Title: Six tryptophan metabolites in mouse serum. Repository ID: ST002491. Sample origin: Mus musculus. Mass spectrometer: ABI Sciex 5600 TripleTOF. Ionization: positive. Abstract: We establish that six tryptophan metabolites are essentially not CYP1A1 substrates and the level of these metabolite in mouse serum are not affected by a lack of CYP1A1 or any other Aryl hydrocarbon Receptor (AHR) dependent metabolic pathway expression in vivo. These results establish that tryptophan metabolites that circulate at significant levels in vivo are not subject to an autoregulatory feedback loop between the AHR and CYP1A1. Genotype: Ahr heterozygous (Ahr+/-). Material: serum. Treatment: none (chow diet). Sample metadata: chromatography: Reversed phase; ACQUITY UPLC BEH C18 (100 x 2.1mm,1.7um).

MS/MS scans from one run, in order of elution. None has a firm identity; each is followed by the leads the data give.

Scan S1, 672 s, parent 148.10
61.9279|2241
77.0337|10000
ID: Reads as inorganic or metal-containing ion. A better scan would help confirm this.

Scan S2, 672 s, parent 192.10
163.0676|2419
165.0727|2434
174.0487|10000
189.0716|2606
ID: Reads as inorganic or metal-containing ion. A better scan would help confirm this.

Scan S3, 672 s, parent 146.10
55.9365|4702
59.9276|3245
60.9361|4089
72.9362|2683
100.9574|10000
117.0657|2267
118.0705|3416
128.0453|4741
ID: Reads as inorganic or metal-containing ion. A better scan would help confirm this.

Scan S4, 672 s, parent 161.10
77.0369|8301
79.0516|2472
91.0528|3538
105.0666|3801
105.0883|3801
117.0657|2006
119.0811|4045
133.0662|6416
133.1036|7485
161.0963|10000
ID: Reads as inorganic or metal-containing ion. A better scan would help confirm this.

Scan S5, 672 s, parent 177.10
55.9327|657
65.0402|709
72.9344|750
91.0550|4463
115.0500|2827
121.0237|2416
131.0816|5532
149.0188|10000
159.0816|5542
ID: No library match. No formula scored well. Fragments with one fitting formula: 131.0816 C5H11N2O2+.

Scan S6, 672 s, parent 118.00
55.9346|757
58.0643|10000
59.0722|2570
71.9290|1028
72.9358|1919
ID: Reads as inorganic or metal-containing ion. A better scan would help confirm this.

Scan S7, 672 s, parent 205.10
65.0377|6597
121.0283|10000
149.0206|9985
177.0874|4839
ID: Reads as inorganic or metal-containing ion. A better scan would help confirm this.

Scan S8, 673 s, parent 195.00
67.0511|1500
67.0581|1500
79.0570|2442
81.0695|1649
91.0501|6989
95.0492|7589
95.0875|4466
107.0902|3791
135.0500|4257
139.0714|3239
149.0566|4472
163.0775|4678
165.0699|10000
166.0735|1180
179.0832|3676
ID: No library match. No formula scored well.

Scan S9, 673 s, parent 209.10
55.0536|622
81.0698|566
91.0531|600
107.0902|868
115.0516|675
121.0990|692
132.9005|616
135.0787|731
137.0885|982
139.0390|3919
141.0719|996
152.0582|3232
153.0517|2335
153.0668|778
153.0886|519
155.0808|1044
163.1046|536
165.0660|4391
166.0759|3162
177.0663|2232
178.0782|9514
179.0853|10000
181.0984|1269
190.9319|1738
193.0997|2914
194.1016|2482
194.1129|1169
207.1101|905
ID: Reads as inorganic or metal-containing ion. A better scan would help confirm this.

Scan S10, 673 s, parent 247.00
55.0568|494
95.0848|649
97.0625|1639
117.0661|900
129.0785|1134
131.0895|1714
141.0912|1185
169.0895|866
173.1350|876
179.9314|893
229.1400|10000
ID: Reads as inorganic or metal-containing ion. A better scan would help confirm this.

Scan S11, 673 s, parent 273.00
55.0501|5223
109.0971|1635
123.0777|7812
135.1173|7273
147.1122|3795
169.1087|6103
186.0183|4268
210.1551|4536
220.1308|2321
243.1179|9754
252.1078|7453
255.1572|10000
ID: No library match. No formula scored well.

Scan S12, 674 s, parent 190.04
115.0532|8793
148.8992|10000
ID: Reads as inorganic or metal-containing ion. A better scan would help confirm this.

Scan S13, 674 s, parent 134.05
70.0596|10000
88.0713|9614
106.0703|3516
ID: Reads as inorganic or metal-containing ion. A better scan would help confirm this.

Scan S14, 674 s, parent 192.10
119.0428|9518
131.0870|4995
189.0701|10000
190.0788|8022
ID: Reads as inorganic or metal-containing ion. A better scan would help confirm this.

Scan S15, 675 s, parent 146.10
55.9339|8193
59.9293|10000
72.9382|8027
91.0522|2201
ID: Reads as inorganic or metal-containing ion. A better scan would help confirm this.

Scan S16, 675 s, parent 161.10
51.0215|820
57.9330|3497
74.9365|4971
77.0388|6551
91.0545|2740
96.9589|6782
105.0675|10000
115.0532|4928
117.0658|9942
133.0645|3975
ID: Reads as inorganic or metal-containing ion. A better scan would help confirm this.

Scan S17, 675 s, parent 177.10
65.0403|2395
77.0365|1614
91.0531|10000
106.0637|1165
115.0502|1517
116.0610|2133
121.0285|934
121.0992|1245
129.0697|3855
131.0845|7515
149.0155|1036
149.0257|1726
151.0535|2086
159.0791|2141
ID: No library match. No formula scored well. Fragments with one fitting formula: 115.0502 C4H7N2O2+.

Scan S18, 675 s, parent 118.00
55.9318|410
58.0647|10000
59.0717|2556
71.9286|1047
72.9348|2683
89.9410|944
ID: Reads as inorganic or metal-containing ion. A better scan would help confirm this.

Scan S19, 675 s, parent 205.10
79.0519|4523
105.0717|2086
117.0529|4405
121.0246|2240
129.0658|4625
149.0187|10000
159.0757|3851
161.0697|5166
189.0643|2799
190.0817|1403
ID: Reads as inorganic or metal-containing ion. A better scan would help confirm this.
